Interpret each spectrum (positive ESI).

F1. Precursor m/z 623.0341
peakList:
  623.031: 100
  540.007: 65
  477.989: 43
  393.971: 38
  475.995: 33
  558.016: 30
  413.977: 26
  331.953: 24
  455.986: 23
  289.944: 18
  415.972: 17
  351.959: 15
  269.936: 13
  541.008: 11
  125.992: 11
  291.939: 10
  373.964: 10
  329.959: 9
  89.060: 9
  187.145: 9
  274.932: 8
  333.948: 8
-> Small ions: 89.060 C4H9O2+. RT 371 s.

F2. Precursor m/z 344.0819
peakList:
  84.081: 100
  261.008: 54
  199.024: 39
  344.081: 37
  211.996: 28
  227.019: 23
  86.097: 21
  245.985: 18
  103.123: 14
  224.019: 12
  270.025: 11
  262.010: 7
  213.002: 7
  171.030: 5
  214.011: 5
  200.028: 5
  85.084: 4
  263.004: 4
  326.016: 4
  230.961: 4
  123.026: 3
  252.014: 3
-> Small ions: 103.123 C5H15N2+, 86.097 C5H12N+, 84.081 C5H10N+. Possible markers: 86.097 (leucine or isoleucine immonium), 84.081 (lysine or pipecolate immonium). Ranked ion formulas (unconfirmed): C14H18NO7S+ 0.13. RT 378 s.

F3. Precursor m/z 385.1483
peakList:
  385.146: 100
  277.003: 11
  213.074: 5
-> Ion formula C16H26NaO9+; adduct and structure open. This scan alone may not settle the call. RT 379 s.

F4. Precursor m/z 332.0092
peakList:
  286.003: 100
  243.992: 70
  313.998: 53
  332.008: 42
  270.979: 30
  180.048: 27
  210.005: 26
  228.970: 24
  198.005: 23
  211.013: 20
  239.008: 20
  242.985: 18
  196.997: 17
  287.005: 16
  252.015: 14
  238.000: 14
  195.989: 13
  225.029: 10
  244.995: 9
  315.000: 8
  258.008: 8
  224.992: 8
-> Precursor loses H2O to 313.998, CH2O2 to 286.003. RT 388 s.

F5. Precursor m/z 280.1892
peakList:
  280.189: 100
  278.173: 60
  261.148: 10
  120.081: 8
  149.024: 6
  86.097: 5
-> Best ion formula, uncertain: C14H27NNaO3+. RT 388 s.

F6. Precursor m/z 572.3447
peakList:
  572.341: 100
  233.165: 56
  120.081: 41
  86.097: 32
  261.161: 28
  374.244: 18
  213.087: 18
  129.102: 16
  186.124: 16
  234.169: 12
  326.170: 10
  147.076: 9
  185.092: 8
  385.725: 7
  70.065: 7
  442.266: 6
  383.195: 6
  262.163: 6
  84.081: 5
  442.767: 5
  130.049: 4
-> Small ions: 147.076 C5H11N2O3+, 130.049 C5H8NO3+, 120.081 C8H10N+, 86.097 C5H12N+, 84.081 C5H10N+, 70.065 C4H8N+. Possible markers: 120.081 (phenylalanine immonium), 86.097 (leucine or isoleucine immonium). RT 402 s.

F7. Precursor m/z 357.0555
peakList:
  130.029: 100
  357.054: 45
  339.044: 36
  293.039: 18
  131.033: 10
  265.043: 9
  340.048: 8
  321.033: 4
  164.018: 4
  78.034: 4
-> C17H13N2O5S+; most likely C17H12N2O5S as [M+H]+. No structure assigned. RT 402 s.
Assigned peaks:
  164.018 = C8H6NOS+
  265.043 = C15H9N2OS+ (C2H4O4 lost)
  293.039 = C16H9N2O2S+ (CH2O2 + H2O lost)
  321.033 = C17H9N2O3S+ (2 H2O lost)
  339.044 = C17H11N2O4S+ (H2O lost)
  357.054 = C17H13N2O5S+ precursor

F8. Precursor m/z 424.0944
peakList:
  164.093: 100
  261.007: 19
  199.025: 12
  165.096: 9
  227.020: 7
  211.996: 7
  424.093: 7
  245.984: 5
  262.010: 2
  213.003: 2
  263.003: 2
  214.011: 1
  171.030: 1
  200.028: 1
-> Unassigned. RT 409 s.

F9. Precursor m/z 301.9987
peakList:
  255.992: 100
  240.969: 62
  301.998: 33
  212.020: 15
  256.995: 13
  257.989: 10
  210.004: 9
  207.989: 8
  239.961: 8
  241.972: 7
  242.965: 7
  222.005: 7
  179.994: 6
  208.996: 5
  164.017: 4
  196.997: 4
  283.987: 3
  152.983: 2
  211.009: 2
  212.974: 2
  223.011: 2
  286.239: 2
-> Likely metal adduct ion. RT 413 s.

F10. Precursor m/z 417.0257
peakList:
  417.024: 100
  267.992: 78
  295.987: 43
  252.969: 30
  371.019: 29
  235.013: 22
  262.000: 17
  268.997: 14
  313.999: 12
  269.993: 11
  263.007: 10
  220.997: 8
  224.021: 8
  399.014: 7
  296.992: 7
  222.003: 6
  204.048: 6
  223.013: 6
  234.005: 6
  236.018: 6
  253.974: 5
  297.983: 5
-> Precursor loses CH2O2 to 371.019. Ranked ion formulas (unconfirmed): C14H13N2O11S+ 0.19. RT 413 s.

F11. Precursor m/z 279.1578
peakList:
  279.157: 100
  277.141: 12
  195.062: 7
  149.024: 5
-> C14H24NaO4+; most likely C14H24O4 as [M+Na]+. No structure assigned. RT 413 s.

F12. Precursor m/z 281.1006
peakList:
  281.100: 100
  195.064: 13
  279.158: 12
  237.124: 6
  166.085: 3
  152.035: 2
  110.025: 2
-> C12H18NaO6+; most likely C12H18O6 as [M+Na]+. No structure assigned. RT 422 s.

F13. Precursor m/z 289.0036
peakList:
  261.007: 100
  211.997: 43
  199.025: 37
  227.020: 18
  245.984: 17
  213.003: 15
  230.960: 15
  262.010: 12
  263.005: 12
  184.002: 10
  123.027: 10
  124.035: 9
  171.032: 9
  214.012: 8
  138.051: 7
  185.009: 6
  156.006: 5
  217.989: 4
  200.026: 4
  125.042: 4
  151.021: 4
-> C11H13O3S3+; most likely C11H12O3S3 as [M+H]+. No structure assigned. RT 446 s.
Chance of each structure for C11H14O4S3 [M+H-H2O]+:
  0.11 CSc1c(O)c(SC)c(SC)c(O)c1CC(=O)O
  0.89 other
Assigned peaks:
  123.027 = C7H7S+
  125.042 = C7H9S+
  185.009 = C8H9OS2+
  199.025 = C9H11OS2+ (C2H2O2S lost)
  211.997 = C9H8O2S2+•
  227.020 = C10H11O2S2+ (CH2OS lost)
  230.960 = C8H7O2S3+ (C3H6O lost)
  245.984 = C9H10O2S3+•
  261.007 = C10H13O2S3+ (CO lost)

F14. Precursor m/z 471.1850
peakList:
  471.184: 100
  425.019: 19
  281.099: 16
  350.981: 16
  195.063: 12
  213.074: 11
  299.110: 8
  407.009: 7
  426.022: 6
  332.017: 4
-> Ion formula C20H32NaO11+; adduct and structure open. This scan alone may not settle the call. RT 446 s.

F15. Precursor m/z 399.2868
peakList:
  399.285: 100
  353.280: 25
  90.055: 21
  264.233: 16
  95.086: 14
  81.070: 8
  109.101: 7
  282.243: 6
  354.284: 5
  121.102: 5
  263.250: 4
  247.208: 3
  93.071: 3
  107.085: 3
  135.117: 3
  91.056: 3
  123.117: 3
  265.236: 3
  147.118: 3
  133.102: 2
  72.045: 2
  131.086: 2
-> C21H39N2O5+; most likely C21H38N2O5 as [M+H]+. No structure assigned. Class: Carboxylic acids and derivatives. RT 447 s.
Assigned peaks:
  72.045 = C3H6NO+
  81.070 = C6H9+
  90.055 = C3H8NO2+
  93.071 = C7H9+
  95.086 = C7H11+
  107.085 = C8H11+
  109.101 = C8H13+
  121.102 = C9H13+
  123.117 = C9H15+
  131.086 = C10H11+
  133.102 = C10H13+
  135.117 = C10H15+
  147.118 = C11H15+
  247.208 = C17H27O+
  263.250 = C17H31N2+
  264.233 = C17H30NO+
  282.243 = C17H32NO2+
  353.280 = C20H37N2O3+ (CH2O2 lost)
  399.285 = C21H39N2O5+ precursor

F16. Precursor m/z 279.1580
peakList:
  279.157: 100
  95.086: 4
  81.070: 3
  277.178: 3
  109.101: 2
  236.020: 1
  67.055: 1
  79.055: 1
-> C14H24NaO4+; most likely C14H24O4 as [M+Na]+. No structure assigned. RT 448 s.
Assigned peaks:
  67.055 = C5H7+
  79.055 = C6H7+
  81.070 = C6H9+
  95.086 = C7H11+
  109.101 = C8H13+
  279.157 = C14H24NaO4+ precursor

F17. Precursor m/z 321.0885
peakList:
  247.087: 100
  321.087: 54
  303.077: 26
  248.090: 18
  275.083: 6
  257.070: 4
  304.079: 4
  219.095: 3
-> C18H13N2O4+; most likely C18H12N2O4 as [M+H]+. No structure assigned. RT 450 s.
Assigned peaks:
  247.087 = C16H11N2O+ (C2H2O3 lost)
  257.070 = C17H9N2O+ (CH2O2 + H2O lost)
  275.083 = C17H11N2O2+ (CH2O2 lost)
  303.077 = C18H11N2O3+ (H2O lost)
  321.087 = C18H13N2O4+ precursor

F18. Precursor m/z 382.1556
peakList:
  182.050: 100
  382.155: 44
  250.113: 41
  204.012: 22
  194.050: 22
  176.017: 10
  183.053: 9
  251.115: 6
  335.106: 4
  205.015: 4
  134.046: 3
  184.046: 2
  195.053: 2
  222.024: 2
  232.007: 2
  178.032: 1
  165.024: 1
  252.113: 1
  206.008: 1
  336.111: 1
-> [M+H]+ of C16H23N5O4S, probably CSc1nc(NCC=C(C)C)c2ncn(C3OC(CO)C(O)C3O)c2n1. RT 452 s.
Chance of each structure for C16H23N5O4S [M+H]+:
  0.72 CSc1nc(NCC=C(C)C)c2ncn(C3OC(CO)C(O)C3O)c2n1
  0.28 other
Assigned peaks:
  176.017 = C9H6NOS+
  182.050 = C6H8N5S+
  204.012 = C10H6NO2S+
  250.113 = C11H16N5S+ (*n1cnc2c(NCC=C(C)C)nc(SC)nc21)
  382.155 = C16H24N5O4S+ precursor

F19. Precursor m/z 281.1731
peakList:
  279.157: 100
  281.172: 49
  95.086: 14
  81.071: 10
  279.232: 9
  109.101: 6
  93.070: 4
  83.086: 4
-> C14H26NaO4+; most likely C14H26O4 as [M+Na]+. No structure assigned. RT 452 s.

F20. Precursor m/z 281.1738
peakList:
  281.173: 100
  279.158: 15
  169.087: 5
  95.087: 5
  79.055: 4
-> Best ion formula, uncertain: C14H26NaO4+. RT 474 s.

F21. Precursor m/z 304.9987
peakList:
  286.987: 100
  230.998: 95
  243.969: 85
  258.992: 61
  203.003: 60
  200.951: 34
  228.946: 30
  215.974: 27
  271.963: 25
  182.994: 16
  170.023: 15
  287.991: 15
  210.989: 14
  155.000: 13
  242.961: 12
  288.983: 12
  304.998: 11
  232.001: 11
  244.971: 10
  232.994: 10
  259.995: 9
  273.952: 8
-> Best ion formula, uncertain: C11H13O4S3+. RT 483 s.
Chance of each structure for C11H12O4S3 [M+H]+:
  0.12 CSC1=C(CC(=O)O)C(=O)C(SC)=C(SC)C1=O (in silico)
  0.88 other
Assigned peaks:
  155.000 = C7H7S2+
  170.023 = C8H10S2+•
  182.994 = C8H7OS2+
  200.951 = C7H5OS3+
  203.003 = C8H11S3+
  210.989 = C9H7O2S2+ (C2H6O2S lost)
  215.974 = C8H8OS3+•
  228.946 = C8H5O2S3+ (C3H8O2 lost)
  230.998 = C9H11OS3+ (C2H2O3 lost)
  232.994 = C8H9O4S2+ (C3H4S lost)
  242.961 = C9H7O2S3+ (C2H6O2 lost)
  243.969 = C9H8O2S3+•
  258.992 = C10H11O2S3+ (CH2O2 lost)
  271.963 = C10H8O3S3+•
  286.987 = C11H11O3S3+ (H2O lost)
  304.998 = C11H13O4S3+ precursor

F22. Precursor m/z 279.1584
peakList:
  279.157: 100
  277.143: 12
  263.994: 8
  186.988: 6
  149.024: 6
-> Best ion formula, uncertain: C14H24NaO4+. This scan alone may not settle the call. RT 486 s.

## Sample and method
Organism: Burkholderia cenocepacia
Mass spectrometer: impact II
This injection: method: positive mode, impact II; genotype: wild type; medium: synthetic CF sputum medium (SCFM2); strain: J2315
Dataset: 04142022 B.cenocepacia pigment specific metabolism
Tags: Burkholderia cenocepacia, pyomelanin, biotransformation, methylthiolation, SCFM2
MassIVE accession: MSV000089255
